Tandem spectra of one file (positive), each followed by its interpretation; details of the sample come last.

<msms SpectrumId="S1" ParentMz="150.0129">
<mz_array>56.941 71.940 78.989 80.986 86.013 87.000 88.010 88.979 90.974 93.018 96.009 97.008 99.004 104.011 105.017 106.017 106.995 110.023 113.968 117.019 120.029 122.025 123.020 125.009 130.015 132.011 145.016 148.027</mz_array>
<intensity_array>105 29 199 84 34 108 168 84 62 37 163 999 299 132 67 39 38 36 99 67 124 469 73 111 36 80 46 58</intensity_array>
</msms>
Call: Low-mass fragments fit 105.017 C3H5O4+. Observed at 1.5 min.

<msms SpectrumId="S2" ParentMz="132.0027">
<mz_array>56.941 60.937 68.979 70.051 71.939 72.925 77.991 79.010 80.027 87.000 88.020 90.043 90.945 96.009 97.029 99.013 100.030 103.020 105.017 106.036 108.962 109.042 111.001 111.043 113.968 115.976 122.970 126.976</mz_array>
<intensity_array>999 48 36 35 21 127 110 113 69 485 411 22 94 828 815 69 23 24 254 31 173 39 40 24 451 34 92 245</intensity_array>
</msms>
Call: Not annotated. Observed at 1.7 min.

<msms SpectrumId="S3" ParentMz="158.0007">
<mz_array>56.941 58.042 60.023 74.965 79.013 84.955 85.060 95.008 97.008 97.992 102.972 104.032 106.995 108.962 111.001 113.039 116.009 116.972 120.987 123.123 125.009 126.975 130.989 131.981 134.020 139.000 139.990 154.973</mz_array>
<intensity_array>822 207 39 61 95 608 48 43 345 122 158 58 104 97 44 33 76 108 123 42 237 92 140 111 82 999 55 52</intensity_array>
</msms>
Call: Reads as calcium adduct ion (CaC6H7ONa+). A better scan would help confirm this. Estimated probability 0.84. Observed at 2.2 min.

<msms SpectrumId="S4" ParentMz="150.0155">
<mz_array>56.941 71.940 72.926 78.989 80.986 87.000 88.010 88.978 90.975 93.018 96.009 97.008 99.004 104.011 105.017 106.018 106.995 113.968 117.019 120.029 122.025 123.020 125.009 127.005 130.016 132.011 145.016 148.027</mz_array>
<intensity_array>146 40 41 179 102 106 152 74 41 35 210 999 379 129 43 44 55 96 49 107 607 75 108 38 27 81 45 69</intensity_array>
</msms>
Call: Precursor loses CH2O2 to 104.011. Low-mass fragments fit 96.009 C4H2NO2+. Observed at 2.4 min.

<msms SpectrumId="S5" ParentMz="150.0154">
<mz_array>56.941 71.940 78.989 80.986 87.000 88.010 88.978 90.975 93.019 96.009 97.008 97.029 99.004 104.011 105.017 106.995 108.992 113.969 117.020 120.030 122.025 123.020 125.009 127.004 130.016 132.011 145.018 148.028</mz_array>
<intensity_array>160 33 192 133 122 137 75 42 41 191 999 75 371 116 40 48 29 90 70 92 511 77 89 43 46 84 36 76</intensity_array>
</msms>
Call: Precursor loses CH2O2 to 104.011. Observed at 3.1 min.

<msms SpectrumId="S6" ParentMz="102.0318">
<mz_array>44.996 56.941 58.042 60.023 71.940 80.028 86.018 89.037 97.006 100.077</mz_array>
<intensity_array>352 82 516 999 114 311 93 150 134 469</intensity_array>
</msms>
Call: Precursor loses CO2 to 58.042. Observed at 3.6 min.

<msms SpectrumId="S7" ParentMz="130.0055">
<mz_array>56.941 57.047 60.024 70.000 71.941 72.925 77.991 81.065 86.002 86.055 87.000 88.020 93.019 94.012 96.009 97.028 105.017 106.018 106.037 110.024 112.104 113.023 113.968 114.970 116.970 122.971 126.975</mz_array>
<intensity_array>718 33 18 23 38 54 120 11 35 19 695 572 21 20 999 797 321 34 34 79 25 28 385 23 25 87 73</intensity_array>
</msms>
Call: Precursor loses HNCO to 87.000. Observed at 3.8 min.

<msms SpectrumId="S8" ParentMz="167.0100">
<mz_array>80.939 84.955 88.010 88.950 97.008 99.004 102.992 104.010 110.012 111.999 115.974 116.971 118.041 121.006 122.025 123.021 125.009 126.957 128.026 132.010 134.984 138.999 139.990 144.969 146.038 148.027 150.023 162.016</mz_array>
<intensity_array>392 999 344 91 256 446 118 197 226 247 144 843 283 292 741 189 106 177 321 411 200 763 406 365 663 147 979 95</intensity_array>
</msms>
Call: Precursor loses CH4O to 134.984, CO2 to 123.021, CH2O2 to 121.006. Observed at 4.1 min.

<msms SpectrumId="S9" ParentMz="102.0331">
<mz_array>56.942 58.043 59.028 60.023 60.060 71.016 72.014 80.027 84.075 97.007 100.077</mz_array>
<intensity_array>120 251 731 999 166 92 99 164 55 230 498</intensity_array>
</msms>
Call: Precursor loses C2H2O to 60.023, HNCO to 59.028, CO2 to 58.043. Observed at 4.8 min.

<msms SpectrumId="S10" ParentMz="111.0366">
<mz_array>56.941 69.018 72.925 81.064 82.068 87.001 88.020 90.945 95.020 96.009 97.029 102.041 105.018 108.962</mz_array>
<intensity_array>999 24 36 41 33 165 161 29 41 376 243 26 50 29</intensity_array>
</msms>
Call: Unassigned. Observed at 4.9 min.

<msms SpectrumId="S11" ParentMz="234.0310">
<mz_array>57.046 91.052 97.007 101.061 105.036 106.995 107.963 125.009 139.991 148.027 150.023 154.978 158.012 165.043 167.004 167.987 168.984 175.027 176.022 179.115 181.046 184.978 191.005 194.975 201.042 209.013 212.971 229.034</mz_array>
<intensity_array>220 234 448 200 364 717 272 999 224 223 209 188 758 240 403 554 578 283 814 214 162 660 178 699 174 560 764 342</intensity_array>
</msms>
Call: Low-mass fragments fit 57.046 C2H5N2+. Observed at 5.7 min.

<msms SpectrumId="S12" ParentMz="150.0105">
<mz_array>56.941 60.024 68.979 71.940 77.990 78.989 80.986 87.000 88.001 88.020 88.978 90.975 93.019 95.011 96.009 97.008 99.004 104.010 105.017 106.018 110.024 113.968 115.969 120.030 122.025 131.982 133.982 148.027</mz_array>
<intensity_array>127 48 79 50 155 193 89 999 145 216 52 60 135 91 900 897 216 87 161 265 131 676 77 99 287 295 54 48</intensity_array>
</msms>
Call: Not annotated. Observed at 6.4 min.

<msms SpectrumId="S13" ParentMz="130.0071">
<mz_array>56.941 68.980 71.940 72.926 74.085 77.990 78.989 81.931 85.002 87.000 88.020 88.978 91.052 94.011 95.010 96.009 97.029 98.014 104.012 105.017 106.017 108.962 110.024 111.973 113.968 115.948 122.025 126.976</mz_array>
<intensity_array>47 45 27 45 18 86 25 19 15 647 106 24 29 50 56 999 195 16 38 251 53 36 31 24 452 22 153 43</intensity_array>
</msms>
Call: Unknown. Observed at 6.5 min.

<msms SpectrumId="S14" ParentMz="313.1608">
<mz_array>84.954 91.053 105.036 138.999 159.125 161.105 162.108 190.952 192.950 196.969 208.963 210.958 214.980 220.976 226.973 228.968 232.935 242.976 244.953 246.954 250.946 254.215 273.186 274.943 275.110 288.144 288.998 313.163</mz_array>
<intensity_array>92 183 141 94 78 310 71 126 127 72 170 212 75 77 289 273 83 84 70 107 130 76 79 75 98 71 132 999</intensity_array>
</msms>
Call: Unassigned. Observed at 6.5 min.

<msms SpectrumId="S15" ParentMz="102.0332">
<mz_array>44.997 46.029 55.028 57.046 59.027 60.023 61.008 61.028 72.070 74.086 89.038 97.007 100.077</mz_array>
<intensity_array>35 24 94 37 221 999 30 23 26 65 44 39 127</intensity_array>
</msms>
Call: Precursor loses C2H2O to 60.023, HNCO to 59.027. Observed at 6.5 min.

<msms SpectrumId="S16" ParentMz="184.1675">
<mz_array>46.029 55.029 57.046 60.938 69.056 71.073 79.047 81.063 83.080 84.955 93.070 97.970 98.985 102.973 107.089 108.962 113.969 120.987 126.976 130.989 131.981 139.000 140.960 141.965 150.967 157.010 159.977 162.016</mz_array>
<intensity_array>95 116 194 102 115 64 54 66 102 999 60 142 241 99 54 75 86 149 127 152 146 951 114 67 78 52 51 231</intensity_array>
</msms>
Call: Tentative composition C11H22NO+. A better scan would help confirm this. Some main peaks are unassigned, so the spectrum may be mixed. Observed at 6.8 min.

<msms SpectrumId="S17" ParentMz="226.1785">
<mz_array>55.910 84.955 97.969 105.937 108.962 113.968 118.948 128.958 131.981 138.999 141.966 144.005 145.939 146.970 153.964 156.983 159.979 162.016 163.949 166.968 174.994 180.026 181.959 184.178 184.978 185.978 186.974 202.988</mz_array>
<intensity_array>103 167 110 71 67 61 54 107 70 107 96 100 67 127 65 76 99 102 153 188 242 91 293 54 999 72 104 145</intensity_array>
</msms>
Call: Tentative composition C13H24NO2+. Another ion of the same compound would help confirm this. Some main peaks are unassigned, so the spectrum may be mixed. Observed at 6.9 min.

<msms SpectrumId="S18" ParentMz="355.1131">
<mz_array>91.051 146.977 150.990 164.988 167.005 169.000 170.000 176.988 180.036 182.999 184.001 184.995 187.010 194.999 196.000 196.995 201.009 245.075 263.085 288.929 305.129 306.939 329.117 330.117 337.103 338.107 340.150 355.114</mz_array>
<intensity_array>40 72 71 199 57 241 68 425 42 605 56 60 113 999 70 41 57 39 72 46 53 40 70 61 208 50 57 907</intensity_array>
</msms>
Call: Tentative composition C18H20NaO6+. A better scan would help confirm this. Some main peaks are unassigned, so the spectrum may be mixed. Observed at 7.5 min.

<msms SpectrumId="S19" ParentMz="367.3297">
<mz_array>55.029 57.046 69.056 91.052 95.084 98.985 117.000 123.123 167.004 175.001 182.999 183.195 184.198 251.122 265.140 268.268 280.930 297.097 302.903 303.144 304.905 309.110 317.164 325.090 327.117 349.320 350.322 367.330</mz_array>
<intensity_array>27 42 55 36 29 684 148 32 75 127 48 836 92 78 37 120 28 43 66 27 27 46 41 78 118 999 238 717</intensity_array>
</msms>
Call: Tentative composition C22H43N2O2+. Some main peaks are unassigned, so the spectrum may be mixed. Observed at 8.0 min.

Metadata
Organism: Taonia atomaria
Instrument: LCMS-qTOF
Preparation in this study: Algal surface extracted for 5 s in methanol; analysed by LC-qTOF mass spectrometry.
Sample: extract: methanol, 5 s surface dip; material: algal surface extract
Project: Taonia atomaria EMPREINTES project
Accession: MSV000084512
